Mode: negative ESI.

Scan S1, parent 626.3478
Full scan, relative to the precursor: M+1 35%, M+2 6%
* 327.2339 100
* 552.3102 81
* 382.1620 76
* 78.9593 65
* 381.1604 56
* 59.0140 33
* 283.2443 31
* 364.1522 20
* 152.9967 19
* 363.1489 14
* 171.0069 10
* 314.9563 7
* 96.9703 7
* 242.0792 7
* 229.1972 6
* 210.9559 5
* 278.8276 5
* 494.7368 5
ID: Tentatively the lipid LPC 22:6 (C30H50NO7P, [M+CH3COO]-). (p = 0.62). tR 14.4 min. Energy setting: 40.
Assigned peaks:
  552.3102 C29H47NO7P- (loss of C3H6O2)
  327.2339 C22H31O2-
  283.2443 C21H31-
  229.1972 C17H25-
  171.0069 C3H8O6P-
  152.9967 C3H6O5P-
  96.9703 H2O4P-
  78.9593 O3P-
  59.0140 C2H3O2-

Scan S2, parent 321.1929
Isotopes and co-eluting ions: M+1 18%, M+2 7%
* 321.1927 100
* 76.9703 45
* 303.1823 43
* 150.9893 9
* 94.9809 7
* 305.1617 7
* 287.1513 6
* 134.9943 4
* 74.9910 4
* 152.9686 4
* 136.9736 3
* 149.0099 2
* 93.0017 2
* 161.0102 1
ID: Tentative composition C15H29O7-. Another ion of the same compound would help confirm this. (p = 0.56). tR 14.4 min. Energy setting: 40.
Assigned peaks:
  321.1927 precursor
  305.1617 C14H25O7- (loss of CH4)
  303.1823 C15H27O6- (loss of H2O)
  287.1513 C14H23O6- (loss of CH6O)
  150.9893 C3H3O7-
  149.0099 C4H5O6-
  136.9736 C2HO7-
  134.9943 C3H3O6-

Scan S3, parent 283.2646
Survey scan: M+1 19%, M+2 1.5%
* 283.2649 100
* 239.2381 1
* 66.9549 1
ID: The ion is C18H35O2-. This scan alone may not settle the call. (p = 0.97). tR 14.4 min. Energy setting: 40.
Structure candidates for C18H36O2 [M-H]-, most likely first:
  stearic acid, CCCCCCCCCCCCCCCCCC(=O)O, p=0.25
  octadec-4-ene-1,3-diol, CCCCCCCCCCCCCC=CC(O)CCO, p=0.03
  something else, p=0.72
Assigned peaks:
  283.2649 precursor
  239.2381 C16H31O- (loss of C2H4O)

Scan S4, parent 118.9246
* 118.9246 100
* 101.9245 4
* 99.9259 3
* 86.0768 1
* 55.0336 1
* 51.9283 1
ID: Reads as inorganic or metal-containing ion. (p = 0.65). tR 14.4 min. Energy setting: 40.

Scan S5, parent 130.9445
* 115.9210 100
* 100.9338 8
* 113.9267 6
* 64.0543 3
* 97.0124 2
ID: Reads as inorganic or metal-containing ion. (p = 0.80). tR 14.4 min. Energy setting: 40.

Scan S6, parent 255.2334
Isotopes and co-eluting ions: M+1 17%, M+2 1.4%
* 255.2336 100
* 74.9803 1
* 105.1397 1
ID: Tentative composition C16H31O2-. This scan alone may not settle the call. tR 14.4 min. Energy setting: 40.

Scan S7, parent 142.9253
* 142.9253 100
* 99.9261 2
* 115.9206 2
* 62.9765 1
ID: Tentative composition C3BrN2-. This scan alone may not settle the call. tR 14.4 min. Energy setting: 40.

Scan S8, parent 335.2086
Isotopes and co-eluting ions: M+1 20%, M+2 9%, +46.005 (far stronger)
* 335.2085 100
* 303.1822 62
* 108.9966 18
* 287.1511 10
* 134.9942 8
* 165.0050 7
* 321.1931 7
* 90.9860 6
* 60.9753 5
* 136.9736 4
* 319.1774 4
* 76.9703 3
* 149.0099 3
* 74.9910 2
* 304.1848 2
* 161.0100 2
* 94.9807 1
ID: Tentative composition C16H31O7-. Another ion of the same compound would help confirm this. (p = 0.69). tR 14.4 min. Energy setting: 40.
Assigned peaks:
  335.2085 precursor
  321.1931 C15H29O7- (loss of CH2)
  319.1774 C15H27O7- (loss of CH4)
  303.1822 C15H27O6- (loss of CH4O)
  287.1511 C14H23O6- (loss of C2H8O)
  165.0050 C4H5O7-
  149.0099 C4H5O6-
  136.9736 C2HO7-
  134.9942 C3H3O6-

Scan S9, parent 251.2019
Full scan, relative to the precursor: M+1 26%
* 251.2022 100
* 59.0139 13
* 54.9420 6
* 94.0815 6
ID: Tentative composition C16H27O2-. (p = 0.51). tR 14.4 min. Energy setting: 40.
Structure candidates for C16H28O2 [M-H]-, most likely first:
  tetradeca-9,12-dienyl acetate, CC=CCC=CCCCCCCCCOC(C)=O, p=0.26
  something else, p=0.74
Assigned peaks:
  251.2022 precursor
  59.0139 C2H3O2-

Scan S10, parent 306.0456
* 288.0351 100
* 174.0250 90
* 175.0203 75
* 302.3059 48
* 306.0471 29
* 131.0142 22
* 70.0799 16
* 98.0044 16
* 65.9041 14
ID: Neutral losses: H2O to 288.0351. Ranked ion formulas (unconfirmed): C13H10FN3O3P- (score 0.14, explains 71%). tR 14.4 min. Energy setting: 40.

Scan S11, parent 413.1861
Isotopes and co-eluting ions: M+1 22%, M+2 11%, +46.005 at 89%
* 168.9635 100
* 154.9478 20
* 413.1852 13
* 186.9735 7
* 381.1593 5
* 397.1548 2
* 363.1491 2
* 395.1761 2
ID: Ranked ion formulas (unconfirmed): C17H33O9S- (score 0.25, explains 65%). tR 14.4 min. Energy setting: 40.

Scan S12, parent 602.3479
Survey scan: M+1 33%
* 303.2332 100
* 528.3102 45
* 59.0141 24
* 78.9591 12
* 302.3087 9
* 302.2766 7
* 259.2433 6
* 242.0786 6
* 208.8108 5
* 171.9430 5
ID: Tentative composition C30H53NO9P-. Likely class: Glycerophospholipids. (p = 0.82). tR 14.4 min. Energy setting: 40.
Assigned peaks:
  528.3102 C27H47NO7P- (loss of C3H6O2)
  303.2332 C20H31O2-
  259.2433 C19H31-
  78.9591 O3P-
  59.0141 C2H3O2-

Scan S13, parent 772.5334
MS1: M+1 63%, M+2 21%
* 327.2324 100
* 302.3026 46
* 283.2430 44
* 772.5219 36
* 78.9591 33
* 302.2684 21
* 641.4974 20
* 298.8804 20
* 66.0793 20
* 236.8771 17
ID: C45H75NO7P-; most likely C45H76NO7P as [M-H]-. No structure assigned. Likely class: Glycerophospholipids. This scan alone may not settle the call. (p = 0.90). tR 14.4 min. Energy setting: 40.
Assigned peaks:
  772.5219 precursor
  641.4974 C44H65O3-
  327.2324 C15H36O5P-
  283.2430 C21H31-
  78.9591 O3P-

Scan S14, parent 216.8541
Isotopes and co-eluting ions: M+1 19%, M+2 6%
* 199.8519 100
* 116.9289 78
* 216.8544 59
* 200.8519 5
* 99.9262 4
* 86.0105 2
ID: Reads as inorganic or metal-containing ion. (p = 0.80). tR 14.4 min. Energy setting: 40.

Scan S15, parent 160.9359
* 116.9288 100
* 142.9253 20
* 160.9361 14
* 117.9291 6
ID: Reads as inorganic or metal-containing ion. (p = 0.80). tR 14.4 min. Energy setting: 40.

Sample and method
Species: Mus musculus
MS platform: Thermo Q Exactive HF hybrid Orbitrap
This injection: genotype: wild type; strain: FVB129 (wild-type control for FMR1); material: anterior cingulate cortex; sample source: Anterior Cingulate Cortex; chromatography: Reversed phase; Thermo Hypersil GOLD aQ (100 x 2.1mm,1.9um); treatment: WT
Study: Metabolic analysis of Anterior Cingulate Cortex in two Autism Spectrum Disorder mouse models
